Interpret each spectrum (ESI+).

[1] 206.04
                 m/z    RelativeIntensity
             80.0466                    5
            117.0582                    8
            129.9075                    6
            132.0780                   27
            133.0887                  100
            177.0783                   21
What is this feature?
Reads as inorganic or metal-containing ion. A better scan would help confirm this. Eluted at 133 s.

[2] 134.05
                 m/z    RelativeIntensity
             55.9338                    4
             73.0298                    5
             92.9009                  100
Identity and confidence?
Reads as inorganic or metal-containing ion. Eluted at 133 s.

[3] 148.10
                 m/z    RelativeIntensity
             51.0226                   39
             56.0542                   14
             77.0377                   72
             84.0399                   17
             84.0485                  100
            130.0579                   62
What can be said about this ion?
Reads as inorganic or metal-containing ion. A better scan would help confirm this. Eluted at 133 s.

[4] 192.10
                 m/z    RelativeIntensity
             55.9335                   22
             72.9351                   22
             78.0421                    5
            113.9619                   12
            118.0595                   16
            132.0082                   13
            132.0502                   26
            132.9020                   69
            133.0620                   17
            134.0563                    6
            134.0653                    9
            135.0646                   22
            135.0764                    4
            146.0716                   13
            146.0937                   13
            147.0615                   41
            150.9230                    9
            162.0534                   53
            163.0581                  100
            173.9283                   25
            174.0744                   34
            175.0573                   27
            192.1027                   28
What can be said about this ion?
Reads as inorganic or metal-containing ion. A better scan would help confirm this. Eluted at 133 s.

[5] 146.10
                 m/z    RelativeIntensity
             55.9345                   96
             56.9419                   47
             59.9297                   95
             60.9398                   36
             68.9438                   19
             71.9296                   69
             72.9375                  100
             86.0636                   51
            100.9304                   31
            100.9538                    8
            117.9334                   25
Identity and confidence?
Reads as inorganic or metal-containing ion. Eluted at 133 s.

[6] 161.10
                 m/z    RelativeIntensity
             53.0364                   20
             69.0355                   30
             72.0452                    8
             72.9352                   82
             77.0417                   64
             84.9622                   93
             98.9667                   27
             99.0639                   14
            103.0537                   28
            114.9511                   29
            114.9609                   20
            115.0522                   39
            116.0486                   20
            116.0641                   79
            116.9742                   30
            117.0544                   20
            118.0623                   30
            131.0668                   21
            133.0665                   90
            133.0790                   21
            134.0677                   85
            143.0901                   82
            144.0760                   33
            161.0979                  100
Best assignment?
Reads as inorganic or metal-containing ion. A better scan would help confirm this. Eluted at 133 s.

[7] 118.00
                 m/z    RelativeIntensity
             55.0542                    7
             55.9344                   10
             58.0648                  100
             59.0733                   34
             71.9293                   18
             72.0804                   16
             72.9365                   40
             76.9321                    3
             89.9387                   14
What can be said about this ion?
Reads as inorganic or metal-containing ion. Eluted at 134 s.

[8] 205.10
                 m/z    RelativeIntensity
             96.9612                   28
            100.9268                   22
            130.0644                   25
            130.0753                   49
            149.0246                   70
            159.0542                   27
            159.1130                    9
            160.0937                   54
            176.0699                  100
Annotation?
Reads as inorganic or metal-containing ion. A better scan would help confirm this. Eluted at 134 s.

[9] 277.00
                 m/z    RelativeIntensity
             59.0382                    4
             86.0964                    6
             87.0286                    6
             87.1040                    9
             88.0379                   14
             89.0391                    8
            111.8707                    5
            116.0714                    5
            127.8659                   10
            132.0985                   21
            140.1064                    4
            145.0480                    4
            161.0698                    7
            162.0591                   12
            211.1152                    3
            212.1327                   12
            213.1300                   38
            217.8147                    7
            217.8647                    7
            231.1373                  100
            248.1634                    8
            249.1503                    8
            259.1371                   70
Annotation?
Reads as inorganic or metal-containing ion. A better scan would help confirm this. Eluted at 134 s.

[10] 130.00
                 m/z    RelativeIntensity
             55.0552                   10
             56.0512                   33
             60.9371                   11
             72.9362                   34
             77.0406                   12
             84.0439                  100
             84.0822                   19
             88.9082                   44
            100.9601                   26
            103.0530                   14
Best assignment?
Reads as inorganic or metal-containing ion. A better scan would help confirm this. Eluted at 134 s.

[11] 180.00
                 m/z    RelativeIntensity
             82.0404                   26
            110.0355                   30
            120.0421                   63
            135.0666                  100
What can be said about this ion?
Reads as inorganic or metal-containing ion. A better scan would help confirm this. Eluted at 134 s.

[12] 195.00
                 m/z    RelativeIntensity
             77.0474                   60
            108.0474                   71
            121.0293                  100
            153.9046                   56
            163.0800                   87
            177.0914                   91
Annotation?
Reads as inorganic or metal-containing ion. A better scan would help confirm this. Eluted at 134 s.

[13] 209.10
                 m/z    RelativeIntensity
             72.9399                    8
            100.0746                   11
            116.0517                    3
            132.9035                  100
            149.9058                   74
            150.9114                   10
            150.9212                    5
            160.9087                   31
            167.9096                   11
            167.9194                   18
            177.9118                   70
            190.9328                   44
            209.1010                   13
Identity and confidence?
Reads as inorganic or metal-containing ion. Eluted at 134 s.

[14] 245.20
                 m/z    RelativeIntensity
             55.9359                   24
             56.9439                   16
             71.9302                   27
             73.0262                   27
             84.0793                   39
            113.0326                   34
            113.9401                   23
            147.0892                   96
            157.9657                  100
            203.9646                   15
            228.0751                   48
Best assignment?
Reads as inorganic or metal-containing ion. A better scan would help confirm this. Eluted at 134 s.

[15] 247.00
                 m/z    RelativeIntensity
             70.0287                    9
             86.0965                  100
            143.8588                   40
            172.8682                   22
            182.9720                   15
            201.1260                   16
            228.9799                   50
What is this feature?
Reads as inorganic or metal-containing ion. A better scan would help confirm this. Eluted at 134 s.

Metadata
Species: Mus musculus
Instrument: ABI Sciex 5600 TripleTOF
Sample metadata: treatment: none (chow diet); genotype: Ahr knockout (Ahr-/-); material: serum; chromatography: Reversed phase; ACQUITY UPLC BEH C18 (100 x 2.1mm,1.7um)
Data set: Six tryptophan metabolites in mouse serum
